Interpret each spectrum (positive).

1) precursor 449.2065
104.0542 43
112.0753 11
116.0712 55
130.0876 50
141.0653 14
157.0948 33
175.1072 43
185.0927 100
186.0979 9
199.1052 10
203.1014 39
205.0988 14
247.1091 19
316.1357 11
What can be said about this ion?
Tentatively CSCCC(NC(=O)C(NC(=O)C(N)C(C)O)C(C)O)C(=O)N1CCCC1C(=O)O or a related isomer (C18H32N4O7S, [M+H]+). Estimated probability 0.58. tR 1.8 min.
Peak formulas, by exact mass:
- 205.0988 C11H13N2O2+
- 203.1014 C8H15N2O4+
- 199.1052 C4H15N4O5+
- 185.0927 C8H13N2O3+
- 175.1072 C7H15N2O3+
- 141.0653 C6H9N2O2+
- 130.0876 C6H12NO2+
- 116.0712 C5H10NO2+
- 112.0753 C6H10NO+
- 104.0542 C4H10NS+
Candidates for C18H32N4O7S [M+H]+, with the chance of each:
- CSCCC(NC(=O)C(NC(=O)C(N)C(C)O)C(C)O)C(=O)N1CCCC1C(=O)O 0.58
- not listed 0.42

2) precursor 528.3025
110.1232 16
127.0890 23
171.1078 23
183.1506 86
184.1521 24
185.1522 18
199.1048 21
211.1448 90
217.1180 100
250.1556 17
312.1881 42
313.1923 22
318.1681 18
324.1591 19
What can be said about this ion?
Ion formula probably C24H42N5O8+. Estimated probability 0.60. tR 1.8 min.
Peak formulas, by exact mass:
- 312.1881 C10H26N5O6+
- 250.1556 C13H20N3O2+
- 217.1180 C9H17N2O4+
- 211.1448 C11H19N2O2+
- 199.1048 C4H15N4O5+
- 183.1506 C10H19N2O+

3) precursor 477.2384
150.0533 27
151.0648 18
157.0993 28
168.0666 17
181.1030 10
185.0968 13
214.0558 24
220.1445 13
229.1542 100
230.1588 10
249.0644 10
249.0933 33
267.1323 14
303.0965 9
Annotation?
C20H37N4O7S+; most likely C20H36N4O7S as [M+H]+. No structure assigned. This scan alone may not settle the call. Estimated probability 0.86. tR 1.8 min.
Peak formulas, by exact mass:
- 303.0965 C7H19N4O7S+
- 229.1542 C11H21N2O3+
- 220.1445 C12H18N3O+
- 185.0968 C13H13O+
- 168.0666 C8H10NO3+
Candidates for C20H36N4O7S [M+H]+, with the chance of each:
- CCC(C)C(NC(=O)C1CCCN1C(=O)C(CCS(C)=O)NC(=O)C(N)C(C)O)C(=O)O (in silico) 0.07
- CC(C)CC(NC(=O)C1CCCN1C(=O)C(CCS(C)=O)NC(=O)C(N)C(C)O)C(=O)O (in silico) 0.03
- not listed 0.90

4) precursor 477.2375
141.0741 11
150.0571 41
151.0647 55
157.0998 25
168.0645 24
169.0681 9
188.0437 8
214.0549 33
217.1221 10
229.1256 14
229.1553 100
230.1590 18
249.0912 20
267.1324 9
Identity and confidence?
C20H37N4O7S+; most likely C20H36N4O7S as [M+H]+. No structure assigned. This scan alone may not settle the call. Estimated probability 0.86. tR 1.8 min.
Peak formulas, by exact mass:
- 229.1553 C11H21N2O3+
- 229.1256 C12H21O2S+
- 217.1221 C14H17O2+
- 141.0741 C8H13S+
Candidates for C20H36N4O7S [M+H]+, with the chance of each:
- CCC(C)C(NC(=O)C1CCCN1C(=O)C(CCS(C)=O)NC(=O)C(N)C(C)O)C(=O)O (in silico) 0.07
- CC(C)CC(NC(=O)C1CCCN1C(=O)C(CCS(C)=O)NC(=O)C(N)C(C)O)C(=O)O (in silico) 0.03
- not listed 0.90

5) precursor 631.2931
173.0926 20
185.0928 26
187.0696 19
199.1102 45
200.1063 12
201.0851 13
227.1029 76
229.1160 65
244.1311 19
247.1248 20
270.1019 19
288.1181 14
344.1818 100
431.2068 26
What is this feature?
C26H43N6O12+; most likely C26H42N6O12 as [M+H]+. No structure assigned. Class: Polypeptides. This scan alone may not settle the call. Estimated probability 0.92. tR 1.8 min.
Peak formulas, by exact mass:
- 344.1818 C15H26N3O6+
- 288.1181 C11H18N3O6+
- 270.1019 C18H12N3+
- 247.1248 C17H15N2+
- 229.1160 C5H17N4O6+
- 200.1063 C13H14NO+
- 185.0928 C8H13N2O3+
- 173.0926 C7H13N2O3+

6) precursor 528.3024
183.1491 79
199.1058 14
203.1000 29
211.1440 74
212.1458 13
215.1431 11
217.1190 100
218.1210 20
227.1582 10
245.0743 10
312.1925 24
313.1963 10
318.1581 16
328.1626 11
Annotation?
Ion formula probably C24H42N5O8+. Estimated probability 0.60. tR 1.9 min.
Peak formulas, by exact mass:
- 328.1626 C13H22N5O5+
- 312.1925 C15H26N3O4+
- 245.0743 C4H13N4O8+
- 217.1190 C9H17N2O4+
- 215.1431 C15H19O+
- 211.1440 C11H19N2O2+
- 183.1491 C10H19N2O+

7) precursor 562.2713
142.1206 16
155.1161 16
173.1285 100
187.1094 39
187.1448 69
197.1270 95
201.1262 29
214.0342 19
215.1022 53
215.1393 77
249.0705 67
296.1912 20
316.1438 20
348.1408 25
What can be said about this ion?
C23H40N5O11+; most likely C23H39N5O11 as [M+H]+. No structure assigned. This scan alone may not settle the call. Estimated probability 0.90. tR 1.9 min.
Peak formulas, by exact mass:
- 348.1408 C13H22N3O8+
- 296.1912 C10H26N5O5+
- 215.1393 C10H19N2O3+
- 215.1022 C9H15N2O4+
- 214.0342 C8H8NO6+
- 187.1448 C9H19N2O2+
- 187.1094 C8H15N2O3+
- 173.1285 C8H17N2O2+

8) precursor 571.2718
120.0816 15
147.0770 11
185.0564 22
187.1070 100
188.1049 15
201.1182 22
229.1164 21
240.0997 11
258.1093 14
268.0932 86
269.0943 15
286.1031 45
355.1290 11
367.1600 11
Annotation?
Ion formula probably C24H39N6O10+. This scan alone may not settle the call. Estimated probability 0.75. tR 1.9 min.
Peak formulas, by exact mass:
- 286.1031 C11H16N3O6+
- 268.0932 C11H14N3O5+
- 258.1093 C10H16N3O5+
- 187.1070 C8H15N2O3+
- 147.0770 C5H11N2O3+
- 120.0816 C8H10N+

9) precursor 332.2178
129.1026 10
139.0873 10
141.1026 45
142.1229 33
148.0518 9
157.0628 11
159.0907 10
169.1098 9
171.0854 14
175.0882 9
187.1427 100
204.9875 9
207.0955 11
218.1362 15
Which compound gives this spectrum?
Formula candidates: C15H30N3O5+ (score 0.13, explains 62%). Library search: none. tR 1.9 min.

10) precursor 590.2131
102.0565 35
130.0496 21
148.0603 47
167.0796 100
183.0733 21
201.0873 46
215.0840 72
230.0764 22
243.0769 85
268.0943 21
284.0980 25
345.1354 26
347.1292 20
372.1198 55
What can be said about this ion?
C23H36N5O11S+; most likely C23H35N5O11S as [M+H]+. No structure assigned. This scan alone may not settle the call. Estimated probability 0.90. tR 2.0 min.
Peak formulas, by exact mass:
- 201.0873 C8H13N2O4+
- 148.0603 C5H10NO4+
- 130.0496 C5H8NO3+
Candidates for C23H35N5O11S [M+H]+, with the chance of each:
- CSCCC(NC(=O)C1CCC(=O)N1)C(=O)NC(CCC(=O)O)C(=O)NC(C)C(=O)NC(CCC(=O)O)C(=O)O (in silico) 0.18
- not listed 0.82

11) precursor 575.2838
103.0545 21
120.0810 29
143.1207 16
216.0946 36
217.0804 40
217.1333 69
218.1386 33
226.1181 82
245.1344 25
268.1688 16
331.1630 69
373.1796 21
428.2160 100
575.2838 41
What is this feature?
Tentatively NC(=O)CCC(NC(=O)C1CCCN1C(=O)C1CCCN1C(=O)C(N)Cc1ccccc1)C(=O)NC(CO)C(=O)O or a related isomer (C27H38N6O8, [M+H]+). This scan alone may not settle the call. Estimated probability 0.62. tR 2.0 min.
Peak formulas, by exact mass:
- 575.2838 C27H39N6O8+ (precursor)
- 268.1688 C18H22NO+
- 226.1181 C10H16N3O3+
- 217.1333 C13H17N2O+
- 120.0810 C8H10N+
- 103.0545 C8H7+
Candidates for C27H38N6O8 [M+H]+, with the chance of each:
- NC(=O)CCC(NC(=O)C1CCCN1C(=O)C1CCCN1C(=O)C(N)Cc1ccccc1)C(=O)NC(CO)C(=O)O 0.62
- not listed 0.38

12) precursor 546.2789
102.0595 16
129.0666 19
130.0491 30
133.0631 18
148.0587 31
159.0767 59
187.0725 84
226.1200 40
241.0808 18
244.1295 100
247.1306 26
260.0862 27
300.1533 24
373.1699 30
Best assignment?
C23H40N5O10+; most likely C23H39N5O10 as [M+H]+. No structure assigned. This scan alone may not settle the call. Estimated probability 0.85. tR 2.0 min.
Peak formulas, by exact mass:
- 247.1306 C10H19N2O5+
- 244.1295 C10H18N3O4+
- 226.1200 C10H16N3O3+
- 187.0725 C7H11N2O4+
- 159.0767 C6H11N2O3+
- 130.0491 C5H8NO3+
- 129.0666 C5H9N2O2+

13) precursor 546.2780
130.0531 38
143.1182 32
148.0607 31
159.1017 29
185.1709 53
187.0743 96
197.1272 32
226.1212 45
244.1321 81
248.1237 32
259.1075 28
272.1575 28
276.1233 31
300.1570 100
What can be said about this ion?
C23H40N5O10+; most likely C23H39N5O10 as [M+H]+. No structure assigned. This scan alone may not settle the call. Estimated probability 0.89. tR 2.0 min.
Peak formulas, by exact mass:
- 300.1570 C13H22N3O5+
- 272.1575 C7H22N5O6+
- 259.1075 C14H15N2O3+
- 248.1237 C9H18N3O5+
- 159.1017 C8H15O3+
- 143.1182 C7H15N2O+

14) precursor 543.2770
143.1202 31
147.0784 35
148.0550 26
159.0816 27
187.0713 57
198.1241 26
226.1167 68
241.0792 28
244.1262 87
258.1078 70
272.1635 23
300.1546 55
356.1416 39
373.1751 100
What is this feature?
C23H39N6O9+; most likely C23H38N6O9 as [M+H]+. No structure assigned. This scan alone may not settle the call. Estimated probability 0.89. tR 2.1 min.
Peak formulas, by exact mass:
- 356.1416 C10H22N5O9+
- 300.1546 C13H22N3O5+
- 258.1078 C10H16N3O5+
- 244.1262 C5H18N5O6+
- 241.0792 C5H13N4O7+
- 198.1241 C9H16N3O2+
- 159.0816 C11H11O+

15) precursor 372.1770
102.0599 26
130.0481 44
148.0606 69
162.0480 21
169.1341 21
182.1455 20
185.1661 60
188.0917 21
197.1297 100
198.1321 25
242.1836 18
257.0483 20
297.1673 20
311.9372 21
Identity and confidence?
Formula: undetermined. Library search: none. tR 2.2 min.

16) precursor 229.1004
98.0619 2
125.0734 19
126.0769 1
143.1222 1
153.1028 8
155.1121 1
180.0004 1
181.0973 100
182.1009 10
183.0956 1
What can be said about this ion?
Tentatively cyclo(methionylpropyl), CSCCC1NC(=O)C2CCCN2C1=O or a related isomer (C10H16N2O2S, [M+H]+). Estimated probability 0.60. tR 2.3 min.
Peak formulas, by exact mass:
- 181.0973 C9H13N2O2+ (loss of CH4S)
- 153.1028 C8H13N2O+ (loss of C2H4OS)
Candidates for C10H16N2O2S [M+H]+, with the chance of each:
- cyclo(methionylpropyl), CSCCC1NC(=O)C2CCCN2C1=O 0.60
- not listed 0.40

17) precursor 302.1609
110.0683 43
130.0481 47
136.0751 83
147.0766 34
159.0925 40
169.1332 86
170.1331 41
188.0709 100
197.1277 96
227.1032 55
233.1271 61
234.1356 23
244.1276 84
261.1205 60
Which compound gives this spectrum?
Formula: undetermined. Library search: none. tR 2.5 min.

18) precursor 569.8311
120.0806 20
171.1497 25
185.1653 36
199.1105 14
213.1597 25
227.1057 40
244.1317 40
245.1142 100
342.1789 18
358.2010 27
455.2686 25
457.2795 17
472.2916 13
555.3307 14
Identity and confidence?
Fragments with one fitting formula: 120.0806 C8H10N+. Often a marker: 120.0806 (phenylalanine immonium); isomers are possible. Formula: undetermined. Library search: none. tR 4.0 min.

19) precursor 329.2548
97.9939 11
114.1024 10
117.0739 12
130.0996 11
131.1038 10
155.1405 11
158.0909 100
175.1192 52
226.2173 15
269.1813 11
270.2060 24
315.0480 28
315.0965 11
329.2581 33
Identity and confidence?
C16H33N4O3+; most likely C16H32N4O3 as [M+H]+. No structure assigned. tR 4.2 min.

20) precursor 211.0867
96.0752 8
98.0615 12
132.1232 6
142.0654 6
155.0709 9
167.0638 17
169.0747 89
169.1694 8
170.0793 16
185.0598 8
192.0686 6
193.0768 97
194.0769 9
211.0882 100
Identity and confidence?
[M+H]+ of C13H10N2O; best candidate, uncertain: 1-acetyl beta carboline, CC(=O)c1nccc2c1[nH]c1ccccc12. This scan alone may not settle the call. Estimated probability 0.68. tR 4.5 min.
Peak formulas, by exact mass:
- 211.0882 C13H11N2O+ (precursor)
- 193.0768 C13H9N2+ (loss of H2O)
- 169.0747 C11H9N2+ (loss of C2H2O)
- 142.0654 C10H8N+ (loss of C3H3NO)
Candidates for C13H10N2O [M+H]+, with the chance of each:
- 1-acetyl beta carboline, CC(=O)c1nccc2c1[nH]c1ccccc12 0.68
- 1-(3H-benzo[e]benzimidazol-2-yl)ethanone, CC(=O)c1nc2c(ccc3ccccc32)[nH]1 0.04
- not listed 0.28

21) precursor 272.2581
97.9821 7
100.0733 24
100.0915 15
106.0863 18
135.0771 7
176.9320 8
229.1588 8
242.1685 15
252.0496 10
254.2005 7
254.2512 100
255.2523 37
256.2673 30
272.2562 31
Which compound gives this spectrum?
Ion formula probably C16H34NO2+. tR 5.1 min.

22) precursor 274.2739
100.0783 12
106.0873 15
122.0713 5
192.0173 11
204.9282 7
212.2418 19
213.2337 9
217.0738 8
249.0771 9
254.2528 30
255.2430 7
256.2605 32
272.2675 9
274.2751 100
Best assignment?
C16H36NO2+; most likely C16H35NO2 as [M+H]+. No structure assigned. tR 5.1 min.

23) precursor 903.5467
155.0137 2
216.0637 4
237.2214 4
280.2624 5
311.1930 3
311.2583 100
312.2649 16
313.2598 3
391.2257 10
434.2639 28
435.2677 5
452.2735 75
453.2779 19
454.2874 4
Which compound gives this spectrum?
Ion formula probably C42H85N2O14P2+. Estimated probability 0.82. tR 5.6 min.
Peak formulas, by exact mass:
- 311.2583 C19H35O3+
- 280.2624 C18H34NO+

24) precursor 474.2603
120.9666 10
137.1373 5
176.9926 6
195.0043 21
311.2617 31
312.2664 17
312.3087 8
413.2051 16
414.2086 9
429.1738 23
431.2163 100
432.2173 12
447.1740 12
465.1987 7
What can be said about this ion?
A weak lead: LPE 16:1, C21H42NO7P, [M+Na]+. This scan alone may not settle the call. Estimated probability 0.69. tR 5.6 min.
Peak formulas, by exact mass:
- 431.2163 C19H37NaO7P+ (loss of C2H5N)
- 413.2051 C19H35NaO6P+ (loss of C2H7NO)
- 176.9926 C3H7NaO5P+

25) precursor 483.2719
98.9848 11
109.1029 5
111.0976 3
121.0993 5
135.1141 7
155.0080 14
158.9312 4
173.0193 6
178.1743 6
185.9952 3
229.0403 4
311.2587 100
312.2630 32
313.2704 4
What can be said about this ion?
C22H44O9P+; most likely C22H43O9P as [M+H]+. No structure assigned. This scan alone may not settle the call. Estimated probability 0.92. tR 5.7 min.
Peak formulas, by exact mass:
- 311.2587 C19H35O3+
- 98.9848 H4O4P+

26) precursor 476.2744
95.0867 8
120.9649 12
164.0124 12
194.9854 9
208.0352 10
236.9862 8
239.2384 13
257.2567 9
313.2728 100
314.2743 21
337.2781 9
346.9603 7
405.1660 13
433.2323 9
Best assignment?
A weak lead: LPE 16:0, C21H44NO7P, [M+Na]+. Estimated probability 0.58. tR 5.9 min.
Peak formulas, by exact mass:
- 433.2323 C19H39NaO7P+ (loss of C2H5N)
- 313.2728 C19H37O3+
- 239.2384 C16H31O+
- 208.0352 C4H12NNaO5P+
- 95.0867 C7H11+

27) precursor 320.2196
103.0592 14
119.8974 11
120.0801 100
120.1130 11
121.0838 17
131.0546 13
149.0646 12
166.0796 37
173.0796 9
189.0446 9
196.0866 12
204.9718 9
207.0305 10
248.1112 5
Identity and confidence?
[M+H]+ of C19H29NO3; best candidate, uncertain: Phe-C10:0, CCCCCCCCCC(=O)NC(Cc1ccccc1)C(=O)O. Some main peaks are unassigned, so the spectrum may be mixed. tR 5.9 min.

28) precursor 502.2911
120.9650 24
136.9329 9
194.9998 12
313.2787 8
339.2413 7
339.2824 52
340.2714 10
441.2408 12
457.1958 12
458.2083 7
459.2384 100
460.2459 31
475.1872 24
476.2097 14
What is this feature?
A weak lead: LPE 18:1, C23H46NO7P, [M+Na]+. This scan alone may not settle the call. Estimated probability 0.69. tR 6.1 min.
Peak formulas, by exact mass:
- 460.2459 C20H40NNaO7P+ (loss of C3H6)
- 441.2408 C21H39NaO6P+ (loss of C2H7NO)

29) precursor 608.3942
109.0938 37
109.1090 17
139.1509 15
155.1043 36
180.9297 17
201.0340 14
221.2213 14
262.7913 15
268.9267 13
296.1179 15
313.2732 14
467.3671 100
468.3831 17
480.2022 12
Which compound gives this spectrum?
A weak lead: PE 25:1;O, C30H58NO9P, [M+H]+. Some main peaks are unassigned, so the spectrum may be mixed. tR 6.9 min.

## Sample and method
Species: Vibrio mediterranei
MS platform: maXis
Treatment: monoculture
Material: bacterial culture
Method: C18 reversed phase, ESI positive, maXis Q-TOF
Setting: 28 °C
Title: Metabolomes from O. patagonica - V. mediterranei - V. coralliilyticus co-cultures
